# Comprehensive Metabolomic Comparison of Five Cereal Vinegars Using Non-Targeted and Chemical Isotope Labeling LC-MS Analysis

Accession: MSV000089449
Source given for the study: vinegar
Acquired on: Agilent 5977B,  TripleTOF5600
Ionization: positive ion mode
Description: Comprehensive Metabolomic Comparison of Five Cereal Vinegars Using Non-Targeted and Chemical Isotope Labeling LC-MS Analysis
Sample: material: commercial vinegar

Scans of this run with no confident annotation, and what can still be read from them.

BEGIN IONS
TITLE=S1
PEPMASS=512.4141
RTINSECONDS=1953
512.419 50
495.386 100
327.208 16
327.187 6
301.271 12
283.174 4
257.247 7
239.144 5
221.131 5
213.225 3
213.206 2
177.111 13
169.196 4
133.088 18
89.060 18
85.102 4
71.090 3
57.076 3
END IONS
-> Tentative composition C26H58NO8+. This spectrum alone may not be enough to confirm it.

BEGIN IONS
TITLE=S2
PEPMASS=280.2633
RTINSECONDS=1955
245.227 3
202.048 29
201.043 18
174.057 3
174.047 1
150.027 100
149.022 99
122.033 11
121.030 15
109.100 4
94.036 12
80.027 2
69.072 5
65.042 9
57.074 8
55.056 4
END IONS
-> Tentative composition C18H34NO+. This spectrum alone may not be enough to confirm it. Much of the strong signal is not assigned to this ion.

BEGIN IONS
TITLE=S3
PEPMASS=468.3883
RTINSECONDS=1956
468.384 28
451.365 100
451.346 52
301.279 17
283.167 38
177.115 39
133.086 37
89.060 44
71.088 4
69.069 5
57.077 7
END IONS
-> Tentative composition C24H54NO7+. Estimated probability 0.55.
Assigned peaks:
  69.069: C5H9+
  451.365: C24H51O7+ loss of NH3

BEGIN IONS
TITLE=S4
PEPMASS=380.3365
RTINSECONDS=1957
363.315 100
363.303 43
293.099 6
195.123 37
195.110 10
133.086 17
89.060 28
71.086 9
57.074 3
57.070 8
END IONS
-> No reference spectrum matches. No formula scored well. Low-mass fragments fit 89.060 C4H9O2+, 71.086 C5H11+, 57.070 C4H9+. Commonly read as 89.060 (polyethylene glycol unit), though other structures fit.

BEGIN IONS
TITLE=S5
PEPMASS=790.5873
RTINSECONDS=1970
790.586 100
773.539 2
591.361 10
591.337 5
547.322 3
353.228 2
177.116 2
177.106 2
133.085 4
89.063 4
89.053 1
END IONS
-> Tentative composition C39H84NO14+. This spectrum alone may not be enough to confirm it.

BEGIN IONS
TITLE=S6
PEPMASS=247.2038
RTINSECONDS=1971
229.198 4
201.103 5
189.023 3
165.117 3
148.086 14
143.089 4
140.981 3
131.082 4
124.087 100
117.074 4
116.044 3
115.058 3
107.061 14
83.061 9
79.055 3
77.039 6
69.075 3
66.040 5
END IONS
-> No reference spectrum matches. No formula scored well.

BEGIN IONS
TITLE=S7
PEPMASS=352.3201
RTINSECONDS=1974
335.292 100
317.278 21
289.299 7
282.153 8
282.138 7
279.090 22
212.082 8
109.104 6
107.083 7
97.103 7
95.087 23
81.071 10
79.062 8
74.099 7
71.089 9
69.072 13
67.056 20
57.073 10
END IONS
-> Tentative composition C22H42NO2+. This spectrum alone may not be enough to confirm it.

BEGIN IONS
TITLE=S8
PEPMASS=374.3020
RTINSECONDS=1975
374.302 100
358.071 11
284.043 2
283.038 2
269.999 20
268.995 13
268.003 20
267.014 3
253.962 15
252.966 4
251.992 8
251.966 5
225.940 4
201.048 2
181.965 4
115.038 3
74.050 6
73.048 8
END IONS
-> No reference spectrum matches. No formula scored well.
